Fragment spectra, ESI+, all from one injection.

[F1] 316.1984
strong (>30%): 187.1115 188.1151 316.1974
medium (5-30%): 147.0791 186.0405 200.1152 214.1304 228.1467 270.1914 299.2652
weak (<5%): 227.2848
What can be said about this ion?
Tentative composition C20H27O3+. The selected precursor is its M+1 isotope peak. Retention time: 688 s.

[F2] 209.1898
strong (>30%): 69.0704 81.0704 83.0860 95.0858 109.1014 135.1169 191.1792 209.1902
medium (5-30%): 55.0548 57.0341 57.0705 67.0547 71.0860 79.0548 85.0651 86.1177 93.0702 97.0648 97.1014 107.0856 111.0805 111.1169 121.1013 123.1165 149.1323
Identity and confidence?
Likely formula C14H26O2 ([M+H-H2O]+, ion C14H25O+). Likely class: Fatty Acyls. Retention time: 722 s.
Fragment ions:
  55.0548 = C4H7+
  57.0341 = C3H5O+
  57.0705 = C4H9+
  67.0547 = C5H7+
  69.0704 = C5H9+
  71.0860 = C5H11+
  79.0548 = C6H7+
  81.0704 = C6H9+
  83.0860 = C6H11+
  85.0651 = C5H9O+
  93.0702 = C7H9+
  95.0858 = C7H11+
  97.0648 = C6H9O+
  97.1014 = C7H13+
  107.0856 = C8H11+
  109.1014 = C8H13+
  111.0805 = C7H11O+ (loss of C7H14)
  111.1169 = C8H15+ (loss of C6H10O)
  121.1013 = C9H13+ (loss of C5H12O)
  123.1165 = C9H15+ (loss of C5H10O)
  135.1169 = C10H15+ (loss of C4H10O)
  149.1323 = C11H17+ (loss of C3H8O)
  191.1792 = C14H23+ (loss of H2O)
  209.1902 = precursor

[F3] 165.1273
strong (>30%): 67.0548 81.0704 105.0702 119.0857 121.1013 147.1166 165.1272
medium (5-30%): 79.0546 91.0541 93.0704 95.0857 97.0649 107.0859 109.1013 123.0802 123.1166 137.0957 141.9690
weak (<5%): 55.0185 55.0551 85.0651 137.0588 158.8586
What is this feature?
Likely formula C11H16O ([M+H]+, ion C11H17O+). Likely class: Organooxygen compounds. Retention time: 667 s.
Candidates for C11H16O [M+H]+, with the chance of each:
  bicyclo[5.3.1]undec-7-en-2-one, O=C1CCCCC2=CCCC1C2 10%
  none of these 90%
Fragment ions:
  55.0551 = C4H7+
  67.0548 = C5H7+ (loss of C6H10O)
  79.0546 = C6H7+ (loss of C5H10O)
  81.0704 = C6H9+ (loss of C5H8O)
  85.0651 = C5H9O+ (loss of C6H8)
  91.0541 = C7H7+ (loss of C4H10O)
  93.0704 = C7H9+ (loss of C4H8O)
  95.0857 = C7H11+ (loss of C4H6O)
  97.0649 = C6H9O+ (loss of C5H8)
  105.0702 = C8H9+ (loss of C3H8O)
  107.0859 = C8H11+ (loss of C3H6O)
  109.1013 = C8H13+ (loss of C3H4O)
  119.0857 = C9H11+ (loss of C2H6O)
  121.1013 = C9H13+ (loss of C2H4O)
  123.0802 = C8H11O+ (loss of C3H6)
  123.1166 = C9H15+ (loss of C2H2O)
  137.0957 = C9H13O+ (loss of C2H4)
  147.1166 = C11H15+ (loss of H2O)
  165.1272 = precursor

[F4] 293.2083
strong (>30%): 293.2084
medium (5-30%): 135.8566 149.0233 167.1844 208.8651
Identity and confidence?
Composition C16H30NaO3+; not identified further. This ion alone may not settle the call. Retention time: 693 s.

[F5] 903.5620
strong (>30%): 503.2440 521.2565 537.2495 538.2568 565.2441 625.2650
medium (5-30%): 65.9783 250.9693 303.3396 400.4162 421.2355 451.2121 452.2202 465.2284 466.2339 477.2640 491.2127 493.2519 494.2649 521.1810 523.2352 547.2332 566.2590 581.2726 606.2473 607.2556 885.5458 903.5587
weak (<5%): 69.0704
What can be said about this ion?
Tentatively C=Cc1c(C)c2cc3nc(c4c5nc(cc6[nH]c(cc1[nH]2)c(C)c6CC)C(C)=C5C(=O)OC4(O)C(=O)OC)C(CCC(=O)OCC=C(C)CCCC(C)CCCC(C)CCCC(C)C)C3C or a related isomer (C55H74N4O7, [M+H]+). Retention time: 909 s.
Candidates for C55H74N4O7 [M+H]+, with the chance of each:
  C=Cc1c(C)c2cc3nc(c4c5nc(cc6[nH]c(cc1[nH]2)c(C)c6CC)C(C)=C5C(=O)OC4(O)C(=O)OC)C(CCC(=O)OCC=C(C)CCCC(C)CCCC(C)CCCC(C)C)C3C 60%
  none of these 40%
Fragment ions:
  69.0704 = C5H9+
  400.4162 = C25H54NO2+
  491.2127 = C35H27N2O+
  493.2519 = C37H33O+
  494.2649 = C28H36N3O5+
  521.1810 = C30H25N4O5+
  521.2565 = C34H35NO4+•
  537.2495 = C32H33N4O4+
  538.2568 = C32H34N4O4+•
  547.2332 = C33H31N4O4+
  565.2441 = C33H33N4O5+
  607.2556 = C35H35N4O6+
  625.2650 = C35H37N4O7+
  903.5587 = precursor

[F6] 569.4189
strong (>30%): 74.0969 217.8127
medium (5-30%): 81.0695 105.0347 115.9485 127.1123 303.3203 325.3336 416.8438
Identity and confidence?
Fragments with one fitting formula: 81.0695 C6H9+, 74.0969 C4H12N+. Formula: undetermined. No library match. Retention time: 908 s.

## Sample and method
Source: Synechococcus elongatus
Acquired on: Q Exactive HF
Preparation in this study: Cells extracted with 20% or 80% methanol; analysed by LC-MS/MS on a Q Exactive HF.
Study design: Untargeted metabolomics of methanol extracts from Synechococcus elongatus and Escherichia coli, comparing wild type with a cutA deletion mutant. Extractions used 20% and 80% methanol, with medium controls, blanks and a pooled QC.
Strain: PCC 7942
Extract: 20% methanol
Genotype: cutA knockout
Data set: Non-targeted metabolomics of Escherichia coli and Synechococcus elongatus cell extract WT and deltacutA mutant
